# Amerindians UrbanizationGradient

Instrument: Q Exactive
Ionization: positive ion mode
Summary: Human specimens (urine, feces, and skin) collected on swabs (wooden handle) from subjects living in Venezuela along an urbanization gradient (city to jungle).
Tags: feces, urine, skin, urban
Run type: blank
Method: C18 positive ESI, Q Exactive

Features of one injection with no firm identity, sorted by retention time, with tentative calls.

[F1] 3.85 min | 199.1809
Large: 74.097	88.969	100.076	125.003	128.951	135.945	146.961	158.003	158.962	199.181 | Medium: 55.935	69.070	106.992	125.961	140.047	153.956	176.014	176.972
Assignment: Ion formula probably C11H23N2O+. A better scan would help confirm this. Some main peaks are unassigned, so the spectrum may be mixed.

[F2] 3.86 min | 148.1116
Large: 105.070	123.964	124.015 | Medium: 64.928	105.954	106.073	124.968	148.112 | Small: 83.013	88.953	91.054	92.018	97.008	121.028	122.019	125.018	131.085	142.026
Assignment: Ion formula probably C10H14N+. This spectrum alone may not be enough to confirm it. Some main peaks are unassigned, so the spectrum may be mixed.

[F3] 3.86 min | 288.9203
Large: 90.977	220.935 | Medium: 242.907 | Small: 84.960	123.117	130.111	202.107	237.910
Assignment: Reads as inorganic or metal-containing ion.

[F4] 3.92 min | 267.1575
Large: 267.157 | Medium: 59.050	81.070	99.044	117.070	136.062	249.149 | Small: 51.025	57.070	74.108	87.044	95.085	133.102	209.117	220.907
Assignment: Ion formula probably C13H24NaO4+. This spectrum alone may not be enough to confirm it.
Structure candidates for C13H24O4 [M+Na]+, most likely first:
- Brassylic acid, O=C(O)CCCCCCCCCCCC(=O)O (0.10)
- something else (0.90)

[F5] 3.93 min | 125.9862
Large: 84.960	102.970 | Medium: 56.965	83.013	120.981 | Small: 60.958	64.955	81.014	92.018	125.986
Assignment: Probably not a sample metabolite as such: calcium adduct ion, CaC3H4NO2+.

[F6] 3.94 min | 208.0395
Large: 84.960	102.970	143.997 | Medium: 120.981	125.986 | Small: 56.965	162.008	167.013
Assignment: Probably not a sample metabolite as such: calcium adduct ion, CaC7H10N3O2+.

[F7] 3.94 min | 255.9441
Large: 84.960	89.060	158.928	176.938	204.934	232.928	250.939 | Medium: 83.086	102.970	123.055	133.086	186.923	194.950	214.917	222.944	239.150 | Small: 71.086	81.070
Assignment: Reads as inorganic or metal-containing ion.

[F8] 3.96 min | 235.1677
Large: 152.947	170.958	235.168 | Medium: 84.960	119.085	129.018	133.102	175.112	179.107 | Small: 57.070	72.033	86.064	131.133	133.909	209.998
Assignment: By mass alone: 133.102 C10H13+, 119.085 C9H11+, 57.070 C4H9+. No formula scored well. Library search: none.

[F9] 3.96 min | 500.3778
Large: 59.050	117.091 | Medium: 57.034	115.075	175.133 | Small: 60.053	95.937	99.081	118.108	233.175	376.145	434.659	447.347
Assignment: Peaks explained: 175.133 C9H19O3+, 117.091 C6H13O2+, 59.050 C3H7O+. [M+NH4]+ of C24H50O9, probably PPG (8), CC(O)COC(C)COC(C)COC(C)COC(C)COC(C)COC(C)COC(C)CO. Likely class: Organooxygen compounds.
Structure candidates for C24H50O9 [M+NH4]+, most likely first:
- PPG (8), CC(O)COC(C)COC(C)COC(C)COC(C)COC(C)COC(C)COC(C)CO (0.72)
- CC(O)COC(C)COC(C)COC(C)COCC(C)OCC(C)OCC(C)OCC(C)O (0.06)
- something else (0.22)

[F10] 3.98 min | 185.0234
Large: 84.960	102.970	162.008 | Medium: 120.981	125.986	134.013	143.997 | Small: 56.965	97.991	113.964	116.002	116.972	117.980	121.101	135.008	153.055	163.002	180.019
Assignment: Probably not a sample metabolite as such: calcium adduct ion, CaC5H9N2O3+.

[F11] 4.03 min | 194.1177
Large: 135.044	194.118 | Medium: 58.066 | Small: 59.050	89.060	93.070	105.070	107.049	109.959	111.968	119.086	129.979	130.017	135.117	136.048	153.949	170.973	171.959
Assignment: Neutral losses: C3H9N to 135.044. Peaks explained: 135.044 C8H7O2+, 107.049 C7H7O+, 58.066 C3H8N+. Tentatively (4-carboxyphenyl)methyl-trimethylazanium, C[N+](C)(C)Cc1ccc(C(=O)O)cc1 (C11H16NO2, [M]+).
Structure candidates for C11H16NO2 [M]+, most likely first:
- (4-carboxyphenyl)methyl-trimethylazanium, C[N+](C)(C)Cc1ccc(C(=O)O)cc1 (0.56)
- (3-carboxyphenyl)methyl-trimethylazanium, C[N+](C)(C)Cc1cccc(C(=O)O)c1 (0.06)
- something else (0.38)

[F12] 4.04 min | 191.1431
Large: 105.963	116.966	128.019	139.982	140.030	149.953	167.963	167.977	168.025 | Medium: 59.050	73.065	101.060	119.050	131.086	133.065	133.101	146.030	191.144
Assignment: Composition C13H19O+; not identified further. A better scan would help confirm this. Some main peaks are unassigned, so the spectrum may be mixed.

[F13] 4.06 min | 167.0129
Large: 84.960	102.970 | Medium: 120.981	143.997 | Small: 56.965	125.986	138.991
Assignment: Reads as inorganic or metal-containing ion.

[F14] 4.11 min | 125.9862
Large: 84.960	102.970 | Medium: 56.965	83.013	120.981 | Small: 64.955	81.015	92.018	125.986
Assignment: Probably not a sample metabolite as such: calcium adduct ion, CaC3H4NO2+.

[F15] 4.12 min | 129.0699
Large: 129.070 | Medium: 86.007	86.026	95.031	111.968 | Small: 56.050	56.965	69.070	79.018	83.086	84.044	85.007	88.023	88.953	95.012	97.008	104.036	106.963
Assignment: Ion formula probably C10H9+.
